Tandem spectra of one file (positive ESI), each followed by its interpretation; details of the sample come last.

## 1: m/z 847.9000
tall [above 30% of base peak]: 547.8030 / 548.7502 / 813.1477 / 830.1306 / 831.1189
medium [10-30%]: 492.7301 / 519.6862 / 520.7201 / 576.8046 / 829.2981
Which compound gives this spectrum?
Ion formula probably C57H116NO2+. The selected precursor is its M+1 isotope peak. Retention 72.7 min.

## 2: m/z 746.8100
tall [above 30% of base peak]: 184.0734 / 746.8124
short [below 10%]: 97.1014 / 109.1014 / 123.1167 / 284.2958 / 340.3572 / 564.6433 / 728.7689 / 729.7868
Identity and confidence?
Mass differences fit NH3 to 729.7868. Low-mass fragments fit 123.1167 C9H15+, 109.1014 C8H13+, 97.1014 C7H13+. No formula scored well. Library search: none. Retention 72.8 min.

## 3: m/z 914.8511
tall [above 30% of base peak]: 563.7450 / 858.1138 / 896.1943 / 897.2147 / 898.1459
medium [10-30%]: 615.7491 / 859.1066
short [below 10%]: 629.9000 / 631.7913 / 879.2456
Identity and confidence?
Ion formula probably C59H112NO5+. A better scan would help confirm this. Some main peaks are unassigned, so the spectrum may be mixed. Retention 72.9 min.

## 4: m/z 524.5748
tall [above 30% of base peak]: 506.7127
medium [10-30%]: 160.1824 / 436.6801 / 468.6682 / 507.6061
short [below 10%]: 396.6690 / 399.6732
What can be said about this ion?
Ion formula C35H74NO+; adduct and structure open. A better scan would help confirm this. Retention 72.9 min.

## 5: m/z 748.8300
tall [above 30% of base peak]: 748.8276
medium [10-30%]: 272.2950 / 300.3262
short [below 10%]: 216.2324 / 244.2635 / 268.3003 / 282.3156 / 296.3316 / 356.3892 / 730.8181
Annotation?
Mass differences fit H2O to 730.8181. Tentative formulas, best first: C51H106NO+, score 0.70. Under C51H106NO+: fragments: 730.8181 C51H104N+, 356.3892 C23H50NO+, 300.3262 C19H42NO+, 296.3316 C20H42N+, 282.3156 C19H40N+, 272.2950 C17H38NO+, 268.3003 C18H38N+, 244.2635 C15H34NO+, 216.2324 C13H30NO+. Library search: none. Retention 72.9 min.

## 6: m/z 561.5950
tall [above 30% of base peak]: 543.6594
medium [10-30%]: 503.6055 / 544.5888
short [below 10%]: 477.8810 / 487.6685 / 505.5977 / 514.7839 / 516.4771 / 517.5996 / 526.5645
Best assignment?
Reads as inorganic or metal-containing ion. Retention 73.2 min.

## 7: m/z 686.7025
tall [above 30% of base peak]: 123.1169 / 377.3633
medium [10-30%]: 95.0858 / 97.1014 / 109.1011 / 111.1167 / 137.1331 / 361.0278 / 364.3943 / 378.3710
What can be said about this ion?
Low-mass fragments fit 137.1331 C10H17+, 123.1169 C9H15+, 111.1167 C8H15+, 109.1011 C8H13+, 97.1014 C7H13+, 95.0858 C7H11+. No formula scored well. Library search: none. Retention 73.7 min.

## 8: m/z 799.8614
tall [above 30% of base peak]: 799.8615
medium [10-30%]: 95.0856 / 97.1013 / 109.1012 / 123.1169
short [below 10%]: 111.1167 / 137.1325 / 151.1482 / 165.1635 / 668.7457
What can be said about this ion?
Low-mass fragments fit 165.1635 C12H21+, 151.1482 C11H19+, 137.1325 C10H17+, 123.1169 C9H15+, 111.1167 C8H15+, 109.1012 C8H13+, 97.1013 C7H13+, 95.0856 C7H11+. No formula scored well. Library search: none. Retention 73.8 min.

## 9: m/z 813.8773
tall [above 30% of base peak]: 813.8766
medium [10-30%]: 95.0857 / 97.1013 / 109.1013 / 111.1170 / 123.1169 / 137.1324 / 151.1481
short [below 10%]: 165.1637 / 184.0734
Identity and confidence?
Low-mass fragments fit 165.1637 C12H21+, 151.1481 C11H19+, 137.1324 C10H17+, 123.1169 C9H15+, 111.1170 C8H15+, 109.1013 C8H13+, 97.1013 C7H13+, 95.0857 C7H11+. No formula scored well. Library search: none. Retention 73.9 min.

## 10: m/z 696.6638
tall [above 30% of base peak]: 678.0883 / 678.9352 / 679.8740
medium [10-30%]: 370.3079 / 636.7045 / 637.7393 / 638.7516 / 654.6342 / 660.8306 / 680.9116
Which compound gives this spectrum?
Ion formula probably C47H86NO2+. A better scan would help confirm this. Retention 74.2 min.

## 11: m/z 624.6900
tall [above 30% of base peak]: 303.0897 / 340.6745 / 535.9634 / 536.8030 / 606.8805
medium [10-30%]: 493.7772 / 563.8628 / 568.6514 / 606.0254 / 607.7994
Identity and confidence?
Reads as inorganic or metal-containing ion. Retention 74.2 min.

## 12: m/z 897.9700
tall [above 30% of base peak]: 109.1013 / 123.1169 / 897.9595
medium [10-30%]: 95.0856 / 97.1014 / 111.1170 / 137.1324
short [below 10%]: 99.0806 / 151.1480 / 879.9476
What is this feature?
Low-mass fragments fit 151.1480 C11H19+, 137.1324 C10H17+, 123.1169 C9H15+, 111.1170 C8H15+, 109.1013 C8H13+, 97.1014 C7H13+, 95.0856 C7H11+. No formula scored well. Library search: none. Retention 74.3 min.

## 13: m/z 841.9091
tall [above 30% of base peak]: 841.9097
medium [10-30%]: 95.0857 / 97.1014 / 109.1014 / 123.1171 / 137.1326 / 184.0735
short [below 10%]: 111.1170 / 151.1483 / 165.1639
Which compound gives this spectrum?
Low-mass fragments fit 165.1639 C12H21+, 151.1483 C11H19+, 137.1326 C10H17+, 123.1171 C9H15+, 111.1170 C8H15+, 109.1014 C8H13+, 97.1014 C7H13+, 95.0857 C7H11+. No formula scored well. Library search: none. Retention 74.4 min.

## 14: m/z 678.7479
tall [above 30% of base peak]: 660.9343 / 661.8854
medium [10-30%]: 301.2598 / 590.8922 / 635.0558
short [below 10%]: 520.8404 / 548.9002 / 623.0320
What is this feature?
Reads as inorganic or metal-containing ion. Retention 75.0 min.

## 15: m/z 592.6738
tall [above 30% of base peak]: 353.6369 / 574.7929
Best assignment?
Ion formula probably C41H86N+. A better scan would help confirm this. Retention 75.3 min.

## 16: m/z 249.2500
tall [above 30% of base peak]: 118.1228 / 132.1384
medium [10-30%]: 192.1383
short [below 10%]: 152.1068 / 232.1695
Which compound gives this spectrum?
No formula scored well. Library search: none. Retention 75.4 min.

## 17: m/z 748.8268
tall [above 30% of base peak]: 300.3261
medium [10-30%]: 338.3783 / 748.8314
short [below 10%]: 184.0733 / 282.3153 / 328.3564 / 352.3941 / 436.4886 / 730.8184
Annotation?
Tentative formulas, best first: C51H106NO+, score 0.88. Under C51H106NO+: peaks explained: 730.8184 C51H104N+, 352.3941 C24H50N+, 338.3783 C23H48N+, 300.3261 C19H42NO+, 282.3153 C19H40N+. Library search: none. Retention 76.5 min.

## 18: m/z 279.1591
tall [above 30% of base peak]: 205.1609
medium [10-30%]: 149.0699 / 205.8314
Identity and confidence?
Ion formula probably C16H23O4+. Another ion of the same compound would help confirm this. Some main peaks are unassigned, so the spectrum may be mixed. Retention 76.9 min.

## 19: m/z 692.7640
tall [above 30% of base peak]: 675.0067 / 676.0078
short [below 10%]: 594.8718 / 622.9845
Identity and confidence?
Reads as inorganic or metal-containing ion. A better scan would help confirm this. Retention 77.6 min.

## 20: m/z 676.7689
tall [above 30% of base peak]: 676.7700 [C47H98N+ (precursor)]
medium [10-30%]: 340.3940 [C23H50N+]
short [below 10%]: 341.3973
What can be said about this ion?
Ion formula probably C47H98N+. Retention 77.9 min.

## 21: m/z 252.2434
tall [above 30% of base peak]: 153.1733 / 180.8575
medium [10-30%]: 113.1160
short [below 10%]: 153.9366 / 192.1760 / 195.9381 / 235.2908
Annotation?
Ion formula C15H30N3+; adduct and structure open. A better scan would help confirm this. Some main peaks are unassigned, so the spectrum may be mixed. Retention 78.0 min.

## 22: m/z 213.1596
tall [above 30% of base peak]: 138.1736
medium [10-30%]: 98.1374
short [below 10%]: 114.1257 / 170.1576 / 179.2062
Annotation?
Ion formula C11H21N2O2+; adduct and structure open. A better scan would help confirm this. Some main peaks are unassigned, so the spectrum may be mixed. Retention 78.2 min.

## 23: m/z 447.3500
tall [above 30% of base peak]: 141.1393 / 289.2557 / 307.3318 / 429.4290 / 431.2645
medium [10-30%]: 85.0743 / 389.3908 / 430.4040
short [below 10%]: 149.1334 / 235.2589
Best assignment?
Low-mass fragments fit 149.1334 C11H17+, 141.1393 C8H17N2+. No formula scored well. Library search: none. Retention 78.4 min.

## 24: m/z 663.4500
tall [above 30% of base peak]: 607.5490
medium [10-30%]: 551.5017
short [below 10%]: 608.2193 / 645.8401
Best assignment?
Ion formula C42H64O4P+; adduct and structure open. A better scan would help confirm this. Some main peaks are unassigned, so the spectrum may be mixed. Retention 78.5 min.

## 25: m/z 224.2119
tall [above 30% of base peak]: 164.1434 [C11H18N+ (loss of C2H8N2)] / 167.1543 [C10H19N2+ (loss of C3H7N)] / 182.1539
medium [10-30%]: 98.0965 [C6H12N+] / 125.1075 [C7H13N2+ (loss of C6H13N)] / 164.1065 / 181.1696 [C11H21N2+ (loss of C2H5N)] / 207.1851 [C13H23N2+ (loss of NH3)]
short [below 10%]: 110.0966 [C7H12N+] / 124.1121 [C8H14N+]
Best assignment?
C13H26N3+; most likely C13H25N3 as [M+H]+. No structure assigned. Retention 78.7 min.
Structure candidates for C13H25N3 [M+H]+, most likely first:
11% CC(C)C1N2CC3(C)CN1CC(C)(C2)C3N
89% not listed

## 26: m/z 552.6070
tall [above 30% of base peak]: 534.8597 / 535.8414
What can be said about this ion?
Reads as inorganic or metal-containing ion. A better scan would help confirm this. Retention 79.1 min.

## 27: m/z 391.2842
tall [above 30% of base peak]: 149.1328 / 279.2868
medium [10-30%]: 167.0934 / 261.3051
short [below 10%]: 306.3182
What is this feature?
Ion formula probably C24H39O4+. Some main peaks are unassigned, so the spectrum may be mixed. Retention 79.7 min.

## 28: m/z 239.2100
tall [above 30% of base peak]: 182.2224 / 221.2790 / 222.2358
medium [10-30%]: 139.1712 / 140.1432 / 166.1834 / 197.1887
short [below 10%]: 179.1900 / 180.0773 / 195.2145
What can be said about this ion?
Ion formula C14H27N2O+; adduct and structure open. A better scan would help confirm this. Some main peaks are unassigned, so the spectrum may be mixed. Retention 79.7 min.

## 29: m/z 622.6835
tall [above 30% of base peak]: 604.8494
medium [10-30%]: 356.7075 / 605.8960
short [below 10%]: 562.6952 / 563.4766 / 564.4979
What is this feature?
Reads as inorganic or metal-containing ion. Retention 79.9 min.

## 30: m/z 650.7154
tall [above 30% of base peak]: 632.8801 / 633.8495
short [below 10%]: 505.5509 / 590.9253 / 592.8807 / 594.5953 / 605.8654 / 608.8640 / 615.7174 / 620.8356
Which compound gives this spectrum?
Reads as inorganic or metal-containing ion. Retention 80.0 min.

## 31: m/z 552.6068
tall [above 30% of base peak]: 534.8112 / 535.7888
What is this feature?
Ion formula probably C37H78NO+. A better scan would help confirm this. Retention 80.1 min.

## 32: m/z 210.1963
tall [above 30% of base peak]: 113.1074 [C6H13N2+ (loss of C6H11N)] / 151.1229 [C9H15N2+ (loss of C3H9N)] / 153.1385 [C9H17N2+ (loss of C3H7N)] / 154.1227 / 154.1421 / 168.1381 / 193.1697 [C12H21N2+ (loss of NH3)]
medium [10-30%]: 96.0809 [C6H10N+] / 169.1325 / 194.1543
Identity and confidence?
C12H24N3+; most likely C12H23N3 as [M+H]+. No structure assigned. A better scan would help confirm this. Retention 80.4 min.

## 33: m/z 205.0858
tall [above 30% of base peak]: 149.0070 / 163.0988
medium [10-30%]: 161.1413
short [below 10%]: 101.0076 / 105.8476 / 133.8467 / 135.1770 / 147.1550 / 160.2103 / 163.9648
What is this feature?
Ion formula probably C12H13O3+. A better scan would help confirm this. Some main peaks are unassigned, so the spectrum may be mixed. Retention 80.7 min.

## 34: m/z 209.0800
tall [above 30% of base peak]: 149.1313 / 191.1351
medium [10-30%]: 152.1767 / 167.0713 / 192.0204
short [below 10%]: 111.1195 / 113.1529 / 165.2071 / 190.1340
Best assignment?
Ion formula probably C11H13O4+. A better scan would help confirm this. Some main peaks are unassigned, so the spectrum may be mixed. Retention 80.9 min.

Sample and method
Source: Homo sapiens
Acquired on: LTQ Orbitrap Velos
Study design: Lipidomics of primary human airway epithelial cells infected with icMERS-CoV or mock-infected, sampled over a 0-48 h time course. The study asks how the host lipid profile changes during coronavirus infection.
This injection: material: primary human airway epithelial cells; treatment: icMERS-CoV infection; method: lipidomics LC-MS/MS positive mode, HSS T3 column, LTQ Orbitrap Velos; time: 12 h
Data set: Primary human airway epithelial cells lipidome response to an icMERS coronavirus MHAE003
Keywords: omics, lipidomics, MERS-CoV, CoronaMassKB
Repository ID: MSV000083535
